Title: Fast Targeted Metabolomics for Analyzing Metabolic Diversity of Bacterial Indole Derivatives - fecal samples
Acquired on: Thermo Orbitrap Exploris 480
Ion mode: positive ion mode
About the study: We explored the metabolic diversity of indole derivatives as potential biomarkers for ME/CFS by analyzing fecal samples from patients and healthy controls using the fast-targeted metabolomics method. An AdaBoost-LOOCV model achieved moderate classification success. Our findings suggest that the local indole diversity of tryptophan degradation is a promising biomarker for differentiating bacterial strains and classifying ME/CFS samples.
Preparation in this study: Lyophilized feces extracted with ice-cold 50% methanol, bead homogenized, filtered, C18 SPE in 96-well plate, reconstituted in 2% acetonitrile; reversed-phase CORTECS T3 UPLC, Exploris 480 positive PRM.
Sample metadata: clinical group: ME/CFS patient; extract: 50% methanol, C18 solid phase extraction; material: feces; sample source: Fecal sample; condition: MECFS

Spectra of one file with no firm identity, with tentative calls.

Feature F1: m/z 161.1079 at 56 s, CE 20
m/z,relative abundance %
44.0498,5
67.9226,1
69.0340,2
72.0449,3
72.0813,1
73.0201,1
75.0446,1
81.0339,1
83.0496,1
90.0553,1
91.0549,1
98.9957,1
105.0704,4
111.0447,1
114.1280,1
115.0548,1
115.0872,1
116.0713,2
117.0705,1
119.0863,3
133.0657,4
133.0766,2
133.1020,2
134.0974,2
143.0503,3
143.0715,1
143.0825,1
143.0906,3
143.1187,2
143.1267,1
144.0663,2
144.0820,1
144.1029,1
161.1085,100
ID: Best ion formula, uncertain: C10H13N2+.

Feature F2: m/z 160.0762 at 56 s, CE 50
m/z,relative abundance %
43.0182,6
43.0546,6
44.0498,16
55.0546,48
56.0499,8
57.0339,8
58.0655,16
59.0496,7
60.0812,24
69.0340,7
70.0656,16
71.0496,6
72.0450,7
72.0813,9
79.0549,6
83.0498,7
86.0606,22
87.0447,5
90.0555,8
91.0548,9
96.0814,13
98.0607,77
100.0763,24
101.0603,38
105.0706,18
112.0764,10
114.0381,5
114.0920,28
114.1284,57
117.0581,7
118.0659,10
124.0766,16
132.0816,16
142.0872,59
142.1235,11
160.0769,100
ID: Ion C10H10NO+, likely [M+H]+ of C10H9NO; structure open.

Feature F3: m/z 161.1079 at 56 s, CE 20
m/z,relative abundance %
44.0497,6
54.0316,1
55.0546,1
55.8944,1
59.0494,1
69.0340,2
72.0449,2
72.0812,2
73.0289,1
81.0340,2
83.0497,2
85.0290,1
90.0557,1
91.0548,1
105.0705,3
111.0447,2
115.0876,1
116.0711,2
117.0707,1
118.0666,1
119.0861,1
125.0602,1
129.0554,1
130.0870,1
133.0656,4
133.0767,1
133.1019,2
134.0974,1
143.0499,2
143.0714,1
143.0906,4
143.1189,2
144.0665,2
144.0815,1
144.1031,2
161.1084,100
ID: Best ion formula, uncertain: C10H13N2+.

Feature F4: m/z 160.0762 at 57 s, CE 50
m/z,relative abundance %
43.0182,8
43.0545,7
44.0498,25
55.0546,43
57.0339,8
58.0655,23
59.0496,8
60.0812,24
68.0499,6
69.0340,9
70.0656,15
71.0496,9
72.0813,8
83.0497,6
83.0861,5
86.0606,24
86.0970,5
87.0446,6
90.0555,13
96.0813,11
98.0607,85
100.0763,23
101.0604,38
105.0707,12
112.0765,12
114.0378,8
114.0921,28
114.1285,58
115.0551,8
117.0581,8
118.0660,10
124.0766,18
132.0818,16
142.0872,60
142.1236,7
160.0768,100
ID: Ion C10H10NO+, likely [M+H]+ of C10H9NO; structure open.

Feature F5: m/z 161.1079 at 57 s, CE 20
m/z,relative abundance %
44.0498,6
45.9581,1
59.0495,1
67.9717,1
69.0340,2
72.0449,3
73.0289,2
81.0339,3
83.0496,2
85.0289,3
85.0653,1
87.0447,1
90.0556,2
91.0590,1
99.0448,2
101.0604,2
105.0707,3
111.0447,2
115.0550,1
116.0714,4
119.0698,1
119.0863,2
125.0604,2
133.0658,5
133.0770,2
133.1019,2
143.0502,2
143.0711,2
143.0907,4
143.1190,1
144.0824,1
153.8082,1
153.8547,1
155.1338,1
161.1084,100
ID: Best ion formula, uncertain: C10H13N2+.

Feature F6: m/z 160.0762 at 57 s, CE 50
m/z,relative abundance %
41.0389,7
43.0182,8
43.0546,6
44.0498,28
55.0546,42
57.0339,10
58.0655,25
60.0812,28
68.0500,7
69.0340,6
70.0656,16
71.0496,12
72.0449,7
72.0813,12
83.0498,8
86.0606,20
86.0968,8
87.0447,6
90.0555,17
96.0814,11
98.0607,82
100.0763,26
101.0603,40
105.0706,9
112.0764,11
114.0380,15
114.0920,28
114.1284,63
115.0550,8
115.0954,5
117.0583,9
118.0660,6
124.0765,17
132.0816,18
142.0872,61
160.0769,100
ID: Ion C10H10NO+, likely [M+H]+ of C10H9NO; structure open.

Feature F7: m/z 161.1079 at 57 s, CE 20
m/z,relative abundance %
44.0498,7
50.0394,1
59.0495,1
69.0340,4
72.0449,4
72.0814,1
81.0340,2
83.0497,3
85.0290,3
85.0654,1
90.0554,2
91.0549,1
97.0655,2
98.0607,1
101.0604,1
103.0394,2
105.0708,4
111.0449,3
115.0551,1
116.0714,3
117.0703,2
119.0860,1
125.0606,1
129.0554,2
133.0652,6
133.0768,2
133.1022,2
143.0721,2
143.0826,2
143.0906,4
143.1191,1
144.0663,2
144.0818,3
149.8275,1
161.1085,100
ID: Best ion formula, uncertain: C10H13N2+.

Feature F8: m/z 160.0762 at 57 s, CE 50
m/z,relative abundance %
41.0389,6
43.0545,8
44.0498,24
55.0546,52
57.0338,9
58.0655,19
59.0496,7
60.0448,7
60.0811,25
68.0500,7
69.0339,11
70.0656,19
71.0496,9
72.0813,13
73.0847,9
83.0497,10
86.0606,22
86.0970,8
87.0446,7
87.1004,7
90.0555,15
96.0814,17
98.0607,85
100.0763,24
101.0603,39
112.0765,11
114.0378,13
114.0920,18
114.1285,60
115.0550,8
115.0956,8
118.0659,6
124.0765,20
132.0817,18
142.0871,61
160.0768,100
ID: Ion C10H10NO+, likely [M+H]+ of C10H9NO; structure open.

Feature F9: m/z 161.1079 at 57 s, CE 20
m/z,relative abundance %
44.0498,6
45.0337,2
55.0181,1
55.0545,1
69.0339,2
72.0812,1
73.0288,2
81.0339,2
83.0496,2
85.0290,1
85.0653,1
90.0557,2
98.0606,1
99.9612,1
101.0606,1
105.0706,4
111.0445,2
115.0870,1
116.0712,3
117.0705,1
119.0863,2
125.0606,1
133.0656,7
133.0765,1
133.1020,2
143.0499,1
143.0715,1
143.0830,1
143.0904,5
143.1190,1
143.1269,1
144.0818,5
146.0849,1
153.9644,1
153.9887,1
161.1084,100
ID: Best ion formula, uncertain: C10H13N2+.

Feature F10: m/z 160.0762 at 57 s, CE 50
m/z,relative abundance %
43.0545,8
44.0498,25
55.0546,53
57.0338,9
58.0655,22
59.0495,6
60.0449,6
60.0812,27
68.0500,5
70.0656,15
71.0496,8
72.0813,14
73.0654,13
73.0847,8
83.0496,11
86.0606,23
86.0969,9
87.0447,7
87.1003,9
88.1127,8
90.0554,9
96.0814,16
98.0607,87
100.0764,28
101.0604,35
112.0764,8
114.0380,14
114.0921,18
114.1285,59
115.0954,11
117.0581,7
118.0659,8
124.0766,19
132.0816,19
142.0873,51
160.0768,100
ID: Ion C10H10NO+, likely [M+H]+ of C10H9NO; structure open.

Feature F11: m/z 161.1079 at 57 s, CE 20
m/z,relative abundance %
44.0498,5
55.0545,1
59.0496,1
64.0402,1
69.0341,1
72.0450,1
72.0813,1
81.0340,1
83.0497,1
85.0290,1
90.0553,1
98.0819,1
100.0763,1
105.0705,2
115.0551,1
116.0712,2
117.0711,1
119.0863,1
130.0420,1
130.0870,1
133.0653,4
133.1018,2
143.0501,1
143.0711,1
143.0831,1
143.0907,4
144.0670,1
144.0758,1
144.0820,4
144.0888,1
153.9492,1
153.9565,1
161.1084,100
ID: Ion formula C10H13N2+; adduct and structure open.

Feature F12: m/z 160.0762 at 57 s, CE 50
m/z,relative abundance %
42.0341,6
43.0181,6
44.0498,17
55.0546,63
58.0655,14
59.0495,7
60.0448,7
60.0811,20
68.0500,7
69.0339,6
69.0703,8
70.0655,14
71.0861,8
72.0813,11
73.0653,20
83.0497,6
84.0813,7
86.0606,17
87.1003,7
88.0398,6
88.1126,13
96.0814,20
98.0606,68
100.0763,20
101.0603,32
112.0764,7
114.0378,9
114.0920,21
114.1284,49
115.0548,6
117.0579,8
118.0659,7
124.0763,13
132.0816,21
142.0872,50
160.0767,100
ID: Ion C10H10NO+, likely [M+H]+ of C10H9NO; structure open.

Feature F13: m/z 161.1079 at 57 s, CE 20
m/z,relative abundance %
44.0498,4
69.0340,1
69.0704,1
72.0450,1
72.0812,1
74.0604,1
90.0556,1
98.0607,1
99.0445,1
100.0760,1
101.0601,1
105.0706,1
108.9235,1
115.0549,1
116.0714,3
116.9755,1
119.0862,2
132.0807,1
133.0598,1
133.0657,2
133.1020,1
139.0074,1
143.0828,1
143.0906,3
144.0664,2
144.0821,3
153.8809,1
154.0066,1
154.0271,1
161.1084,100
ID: Ion C10H13N2+, likely [M+H]+ of C10H12N2; structure open.

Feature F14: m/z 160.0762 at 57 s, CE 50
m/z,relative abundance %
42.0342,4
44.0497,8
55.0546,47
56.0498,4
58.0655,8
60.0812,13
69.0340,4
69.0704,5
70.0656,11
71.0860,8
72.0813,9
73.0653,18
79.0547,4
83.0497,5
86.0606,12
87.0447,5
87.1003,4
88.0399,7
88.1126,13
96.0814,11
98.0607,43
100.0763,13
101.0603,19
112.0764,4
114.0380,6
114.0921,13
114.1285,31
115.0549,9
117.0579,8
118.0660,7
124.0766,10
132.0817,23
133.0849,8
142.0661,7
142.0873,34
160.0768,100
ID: Ion C10H10NO+, likely [M+H]+ of C10H9NO; structure open.

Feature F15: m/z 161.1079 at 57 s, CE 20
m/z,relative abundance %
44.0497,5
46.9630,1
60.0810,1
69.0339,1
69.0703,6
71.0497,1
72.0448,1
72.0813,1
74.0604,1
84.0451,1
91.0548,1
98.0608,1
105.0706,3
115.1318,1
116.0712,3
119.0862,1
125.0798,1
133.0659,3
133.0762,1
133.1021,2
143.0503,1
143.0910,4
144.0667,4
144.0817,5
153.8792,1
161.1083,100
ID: Ion C10H13N2+, likely [M+H]+ of C10H12N2; structure open.

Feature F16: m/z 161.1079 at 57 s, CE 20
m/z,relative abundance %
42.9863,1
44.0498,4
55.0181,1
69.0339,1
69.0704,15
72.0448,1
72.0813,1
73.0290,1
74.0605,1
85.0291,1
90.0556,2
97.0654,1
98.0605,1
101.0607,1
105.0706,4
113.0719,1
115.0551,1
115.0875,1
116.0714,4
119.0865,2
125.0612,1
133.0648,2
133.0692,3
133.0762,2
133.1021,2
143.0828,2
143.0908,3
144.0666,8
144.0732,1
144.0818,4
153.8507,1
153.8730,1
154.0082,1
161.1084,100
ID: Ion C10H13N2+, likely [M+H]+ of C10H12N2; structure open.
Fragment ions: m/z 44.0498 C2H6N+ | m/z 69.0704 C5H9+ (C5H4N2 lost) | m/z 72.0813 C4H10N+ (C6H3N lost) | m/z 105.0706 C8H9+ (C2H4N2 lost) | m/z 115.0551 C9H7+ (CH6N2 lost) | m/z 119.0865 C9H11+ (CH2N2 lost) | m/z 133.0762 C8H9N2+ (C2H4 lost) | m/z 144.0818 C10H10N+ (NH3 lost) | m/z 161.1084 C10H13N2+ precursor
Structure candidates for C10H12N2 [M+H]+, most likely first: tolazoline, c1ccc(CC2=NCCN2)cc1, p=0.23 | none of these, p=0.77
